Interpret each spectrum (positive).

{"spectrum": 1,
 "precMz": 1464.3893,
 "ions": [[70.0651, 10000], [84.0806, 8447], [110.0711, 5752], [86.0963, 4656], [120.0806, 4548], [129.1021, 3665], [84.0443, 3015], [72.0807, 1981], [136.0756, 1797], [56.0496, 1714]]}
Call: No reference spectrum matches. Formula: undetermined. Small ions: 136.0756 C8H10NO+, 129.1021 C6H13N2O+, 120.0806 C8H10N+, 110.0711 C5H8N3+, 86.0963 C5H12N+, 84.0806 C5H10N+, 84.0443 C4H6NO+, 72.0807 C4H10N+, 70.0651 C4H8N+, 56.0496 C3H6N+. Retention time: 5.0 min.

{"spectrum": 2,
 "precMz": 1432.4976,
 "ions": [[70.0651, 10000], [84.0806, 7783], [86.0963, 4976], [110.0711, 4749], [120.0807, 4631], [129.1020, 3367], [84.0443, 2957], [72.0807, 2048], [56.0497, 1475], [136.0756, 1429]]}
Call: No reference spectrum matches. Formula: undetermined. Small ions: 136.0756 C8H10NO+, 129.1020 C6H13N2O+, 120.0807 C8H10N+, 110.0711 C5H8N3+, 86.0963 C5H12N+, 84.0806 C5H10N+, 84.0443 C4H6NO+, 72.0807 C4H10N+, 70.0651 C4H8N+, 56.0497 C3H6N+. Retention time: 4.9 min.

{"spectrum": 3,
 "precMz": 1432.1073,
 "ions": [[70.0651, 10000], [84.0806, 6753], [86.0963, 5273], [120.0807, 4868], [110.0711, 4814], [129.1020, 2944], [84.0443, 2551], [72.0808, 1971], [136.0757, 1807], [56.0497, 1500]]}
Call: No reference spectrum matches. Formula: undetermined. Small ions: 136.0757 C8H10NO+, 129.1020 C6H13N2O+, 120.0807 C8H10N+, 110.0711 C5H8N3+, 86.0963 C5H12N+, 84.0806 C5H10N+, 84.0443 C4H6NO+, 72.0808 C4H10N+, 70.0651 C4H8N+, 56.0497 C3H6N+. Retention time: 5.0 min.

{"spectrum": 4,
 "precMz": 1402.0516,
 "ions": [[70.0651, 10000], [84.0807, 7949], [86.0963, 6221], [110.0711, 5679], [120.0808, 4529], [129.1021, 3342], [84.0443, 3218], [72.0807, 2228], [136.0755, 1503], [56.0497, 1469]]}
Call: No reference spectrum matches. Formula: undetermined. Small ions: 136.0755 C8H10NO+, 129.1021 C6H13N2O+, 120.0808 C8H10N+, 110.0711 C5H8N3+, 86.0963 C5H12N+, 84.0807 C5H10N+, 84.0443 C4H6NO+, 72.0807 C4H10N+, 70.0651 C4H8N+, 56.0497 C3H6N+. Retention time: 5.0 min.

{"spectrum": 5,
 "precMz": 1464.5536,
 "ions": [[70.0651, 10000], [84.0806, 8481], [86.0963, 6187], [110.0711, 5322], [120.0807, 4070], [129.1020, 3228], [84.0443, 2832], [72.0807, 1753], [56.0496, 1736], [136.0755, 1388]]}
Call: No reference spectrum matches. Formula: undetermined. Small ions: 136.0755 C8H10NO+, 129.1020 C6H13N2O+, 120.0807 C8H10N+, 110.0711 C5H8N3+, 86.0963 C5H12N+, 84.0806 C5H10N+, 84.0443 C4H6NO+, 72.0807 C4H10N+, 70.0651 C4H8N+, 56.0496 C3H6N+. Retention time: 5.0 min.

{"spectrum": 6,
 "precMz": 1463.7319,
 "ions": [[70.0651, 10000, "C4H8N+"], [84.0807, 7251, "C5H10N+"], [86.0962, 4951, "C5H12N+"], [120.0806, 4746, "C8H10N+"], [110.0709, 4358, "C5H8N3+"], [129.1024, 3157, "C6H13N2O+"], [84.0443, 2642, "C4H6NO+"], [136.0756, 1989, "C8H10NO+"], [56.0497, 1855, "C3H6N+"], [72.0807, 1343, "C4H10N+"]]}
Call: Ion C68H104N12NaO22+, likely [2M+Na]+ of C34H52N6O11; structure open. This ion alone may not settle the call. Retention time: 5.0 min.

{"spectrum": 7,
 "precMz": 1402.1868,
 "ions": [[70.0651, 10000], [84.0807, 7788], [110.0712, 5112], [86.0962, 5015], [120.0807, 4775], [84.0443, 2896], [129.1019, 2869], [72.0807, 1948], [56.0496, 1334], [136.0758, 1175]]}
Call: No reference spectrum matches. Formula: undetermined. Small ions: 136.0758 C8H10NO+, 129.1019 C6H13N2O+, 120.0807 C8H10N+, 110.0712 C5H8N3+, 86.0962 C5H12N+, 84.0807 C5H10N+, 84.0443 C4H6NO+, 72.0807 C4H10N+, 70.0651 C4H8N+, 56.0496 C3H6N+. Retention time: 5.0 min.

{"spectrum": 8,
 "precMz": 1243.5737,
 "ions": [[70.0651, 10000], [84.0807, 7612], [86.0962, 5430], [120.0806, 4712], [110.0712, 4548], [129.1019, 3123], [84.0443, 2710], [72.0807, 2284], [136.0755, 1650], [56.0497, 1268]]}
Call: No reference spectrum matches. Formula: undetermined. Small ions: 136.0755 C8H10NO+, 129.1019 C6H13N2O+, 120.0806 C8H10N+, 110.0712 C5H8N3+, 86.0962 C5H12N+, 84.0807 C5H10N+, 84.0443 C4H6NO+, 72.0807 C4H10N+, 70.0651 C4H8N+, 56.0497 C3H6N+. Retention time: 5.0 min.

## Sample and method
Species: Mus musculus
MS platform: Q Exactive
Genotype: Baat knockout
Extract: 70% methanol
Material: jejunum
Dataset: BAAT knockout mouse metabolome
Keywords: Mouse, bile acid, BAAT
Repository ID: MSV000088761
